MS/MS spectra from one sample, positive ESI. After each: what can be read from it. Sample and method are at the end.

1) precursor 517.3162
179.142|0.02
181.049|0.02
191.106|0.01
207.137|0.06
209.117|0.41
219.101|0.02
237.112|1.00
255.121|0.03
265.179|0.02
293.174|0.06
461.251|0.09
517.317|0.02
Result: Ion C30H45O7+, likely [M+H]+ of C30H44O7; structure open. Estimated probability 0.72. RT = 10.5 min.
Peak assignments: 207.137: C13H19O2+; 209.117: C12H17O3+; 237.112: C13H17O4+; 293.174: C17H25O4+; 461.251: C26H37O7+; 517.317: C30H45O7+ precursor

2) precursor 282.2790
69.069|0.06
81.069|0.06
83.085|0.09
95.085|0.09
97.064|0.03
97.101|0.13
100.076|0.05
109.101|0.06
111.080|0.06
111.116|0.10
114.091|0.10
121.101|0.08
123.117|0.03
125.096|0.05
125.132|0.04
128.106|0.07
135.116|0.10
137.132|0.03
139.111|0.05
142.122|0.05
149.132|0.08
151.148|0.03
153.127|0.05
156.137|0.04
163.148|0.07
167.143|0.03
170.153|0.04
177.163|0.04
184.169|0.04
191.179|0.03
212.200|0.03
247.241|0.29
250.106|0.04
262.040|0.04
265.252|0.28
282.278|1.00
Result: Tentatively the lipid FA 18:1 amide (C18H35NO, [M+H]+). Estimated probability 0.51. RT = 10.6 min.
Peak assignments: 69.069: C5H9+; 81.069: C6H9+; 83.085: C6H11+; 95.085: C7H11+; 97.064: C6H9O+; 97.101: C7H13+; 100.076: C5H10NO+; 109.101: C8H13+; 111.080: C7H11O+; 111.116: C8H15+; 114.091: C6H12NO+; 121.101: C9H13+; 123.117: C9H15+; 125.096: C8H13O+; 125.132: C9H17+; 128.106: C7H14NO+; 135.116: C10H15+; 137.132: C10H17+; 139.111: C9H15O+; 142.122: C8H16NO+; 149.132: C11H17+; 151.148: C11H19+; 153.127: C10H17O+; 156.137: C9H18NO+; 167.143: C11H19O+; 170.153: C10H20NO+; 184.169: C11H22NO+; 212.200: C13H26NO+; 247.241: C18H31+; 265.252: C18H33O+; 282.278: C18H36NO+ precursor

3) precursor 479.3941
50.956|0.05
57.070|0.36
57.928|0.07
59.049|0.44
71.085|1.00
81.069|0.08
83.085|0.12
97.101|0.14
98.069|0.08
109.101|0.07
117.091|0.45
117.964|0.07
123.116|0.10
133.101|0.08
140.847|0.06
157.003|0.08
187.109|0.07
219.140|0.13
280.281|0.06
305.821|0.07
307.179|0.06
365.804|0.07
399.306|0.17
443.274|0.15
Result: Ion C26H55O7+, likely [M+H]+ of C26H54O7; structure open. Estimated probability 0.89. RT = 10.6 min.
Possible structures for C26H54O7 [M+H]+ (probability): 10% CCCCCCCCOCC(C)OCC(C)OCC(C)OCC(C)OCC(C)OCC(C)O (in silico); 7% CCCCC(CC)COCC(C)OCC(C)OCC(C)OCC(C)OCC(C)OCC(C)O (in silico); 5% CCCCCCCCOC(C)COC(C)COC(C)COC(C)COC(C)COC(C)CO; 78% none of these
Peak assignments: 57.070: C4H9+; 59.049: C3H7O+; 71.085: C5H11+; 81.069: C6H9+; 83.085: C6H11+; 97.101: C7H13+; 109.101: C8H13+; 117.091: C6H13O2+; 123.116: C9H15+; 133.101: C10H13+

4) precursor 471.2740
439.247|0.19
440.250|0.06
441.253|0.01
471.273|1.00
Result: Best ion formula, uncertain: C28H39O6+. Estimated probability 0.81. RT = 10.6 min.
Possible structures for C28H38O6 [M+H]+ (probability): 12% methyl lucidenate F, COC(=O)CCC(C)C1CC(=O)C2(C)C3=C(C(=O)CC12C)C1(C)CCC(=O)C(C)(C)C1CC3=O; 88% none of these
Peak assignments: 439.247: C27H35O5+; 471.273: C28H39O6+ precursor

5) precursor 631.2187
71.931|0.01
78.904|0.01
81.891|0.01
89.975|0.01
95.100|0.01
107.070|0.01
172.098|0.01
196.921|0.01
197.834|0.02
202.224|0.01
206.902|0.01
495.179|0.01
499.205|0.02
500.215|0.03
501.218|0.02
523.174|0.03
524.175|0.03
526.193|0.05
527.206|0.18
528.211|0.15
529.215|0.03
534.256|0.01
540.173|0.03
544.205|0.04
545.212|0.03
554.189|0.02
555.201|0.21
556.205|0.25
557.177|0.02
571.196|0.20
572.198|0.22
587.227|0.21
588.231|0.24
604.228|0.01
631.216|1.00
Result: Ion C36H31N4O7+, likely [M+H]+ of C36H30N4O7; structure open. RT = 10.6 min

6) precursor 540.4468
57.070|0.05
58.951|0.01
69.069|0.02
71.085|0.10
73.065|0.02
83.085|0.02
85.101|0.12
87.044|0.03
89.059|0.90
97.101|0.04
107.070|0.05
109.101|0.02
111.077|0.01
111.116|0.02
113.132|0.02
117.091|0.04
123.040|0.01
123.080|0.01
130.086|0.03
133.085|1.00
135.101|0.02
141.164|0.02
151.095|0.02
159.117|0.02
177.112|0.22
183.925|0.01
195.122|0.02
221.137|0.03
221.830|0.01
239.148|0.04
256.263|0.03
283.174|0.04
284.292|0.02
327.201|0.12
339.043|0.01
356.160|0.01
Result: Tentatively CCCCCCCCCCCCCCOCCOCCOCCOCCOCCOCCOCCO or a related isomer (C28H58O8, [M+NH4]+). Likely class: Organooxygen compounds. Estimated probability 0.58. RT = 10.7 min.
Possible structures for C28H58O8 [M+NH4]+ (probability): 58% CCCCCCCCCCCCCCOCCOCCOCCOCCOCCOCCOCCO; 42% none of these
Peak assignments: 57.070: C4H9+; 71.085: C5H11+; 85.101: C6H13+; 107.070: C4H11O3+; 117.091: C6H13O2+; 239.148: C10H23O6+; 327.201: C14H31O8+

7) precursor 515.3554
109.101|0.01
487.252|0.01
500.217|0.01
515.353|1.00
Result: The ion is C26H52NaO8+. Another ion of the same compound would help confirm this. RT = 10.7 min

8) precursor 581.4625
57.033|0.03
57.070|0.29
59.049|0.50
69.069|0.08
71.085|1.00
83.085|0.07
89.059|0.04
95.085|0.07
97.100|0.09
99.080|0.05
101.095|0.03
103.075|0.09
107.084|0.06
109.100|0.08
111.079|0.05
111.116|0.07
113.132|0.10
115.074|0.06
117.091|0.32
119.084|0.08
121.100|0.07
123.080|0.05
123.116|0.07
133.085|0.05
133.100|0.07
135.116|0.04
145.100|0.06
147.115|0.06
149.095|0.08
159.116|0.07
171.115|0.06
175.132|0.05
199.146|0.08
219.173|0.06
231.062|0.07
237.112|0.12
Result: Best ion formula, uncertain: C31H65O9+. Estimated probability 0.56. RT = 10.8 min.
Peak assignments: 57.070: C4H9+; 59.049: C3H7O+; 69.069: C5H9+; 71.085: C5H11+; 83.085: C6H11+; 95.085: C7H11+; 97.100: C7H13+; 99.080: C6H11O+; 103.075: C5H11O2+; 107.084: C8H11+; 109.100: C8H13+; 111.079: C7H11O+; 111.116: C8H15+; 113.132: C8H17+; 115.074: C6H11O2+; 117.091: C6H13O2+; 119.084: C9H11+; 121.100: C9H13+; 123.080: C8H11O+; 123.116: C9H15+; 133.100: C10H13+; 145.100: C11H13+; 149.095: C10H13O+; 159.116: C12H15+; 171.115: C13H15+; 175.132: C9H19O3+; 219.173: C15H23O+; 237.112: C13H17O4+

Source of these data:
Source given for the study: environmental samples
Acquired on: LTQ Orbitrap Elite
Extract: PPL solid-phase extraction
Method: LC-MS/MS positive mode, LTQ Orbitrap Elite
Latitude and longitude as deposited: 32.58 N, 117.13 W
Setting: surf zone
Material: seawater or river water
Site: Imperial Beach
Dataset: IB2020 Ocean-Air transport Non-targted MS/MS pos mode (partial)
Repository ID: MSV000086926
